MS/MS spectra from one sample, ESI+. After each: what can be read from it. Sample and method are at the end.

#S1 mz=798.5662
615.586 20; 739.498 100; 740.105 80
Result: Ion formula probably C42H82NNaO9P+. A better scan would help confirm this. Some main peaks are unassigned, so the spectrum may be mixed. Retention time: 14.4 min.

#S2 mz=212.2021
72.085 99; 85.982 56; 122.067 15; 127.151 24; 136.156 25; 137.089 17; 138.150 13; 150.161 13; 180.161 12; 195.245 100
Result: Ion formula probably C13H26NO+. A better scan would help confirm this. Some main peaks are unassigned, so the spectrum may be mixed. Retention time: 14.5 min.

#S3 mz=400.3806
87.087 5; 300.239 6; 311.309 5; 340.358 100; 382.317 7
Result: Ion formula probably C24H50NO3+. A better scan would help confirm this. Retention time: 14.4 min.

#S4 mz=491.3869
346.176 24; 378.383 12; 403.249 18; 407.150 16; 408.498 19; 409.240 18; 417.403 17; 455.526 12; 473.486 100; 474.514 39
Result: The ion is C29H51N2O4+. A better scan would help confirm this. Some main peaks are unassigned, so the spectrum may be mixed. Retention time: 14.5 min.

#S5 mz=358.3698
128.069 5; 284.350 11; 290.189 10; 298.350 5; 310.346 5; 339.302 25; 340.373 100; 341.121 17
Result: Ion formula probably C22H48NO2+. Some main peaks are unassigned, so the spectrum may be mixed. Retention time: 14.4 min.

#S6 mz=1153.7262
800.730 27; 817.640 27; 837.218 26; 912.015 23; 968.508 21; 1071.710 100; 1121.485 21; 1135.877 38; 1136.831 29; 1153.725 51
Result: Ion formula probably C57H105N2O21+. Another ion of the same compound would help confirm this. Retention time: 14.4 min.

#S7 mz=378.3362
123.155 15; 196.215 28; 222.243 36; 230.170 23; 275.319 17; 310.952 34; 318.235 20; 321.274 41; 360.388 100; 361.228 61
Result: The ion is C22H45NNaO2+. Another ion of the same compound would help confirm this. Some main peaks are unassigned, so the spectrum may be mixed. Retention time: 14.5 min.

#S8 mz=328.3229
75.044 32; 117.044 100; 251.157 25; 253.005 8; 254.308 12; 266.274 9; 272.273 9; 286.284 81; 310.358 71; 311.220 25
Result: Ion formula probably C20H42NO2+. Some main peaks are unassigned, so the spectrum may be mixed. Retention time: 14.3 min.

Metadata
Organism or sample type: Homo sapiens
Mass spectrometer: LTQ Orbitrap Velos
Treatment: viral protein orf9c plasmid
Material: cells
Time: 48 h
Strain: HEK293T
Dataset: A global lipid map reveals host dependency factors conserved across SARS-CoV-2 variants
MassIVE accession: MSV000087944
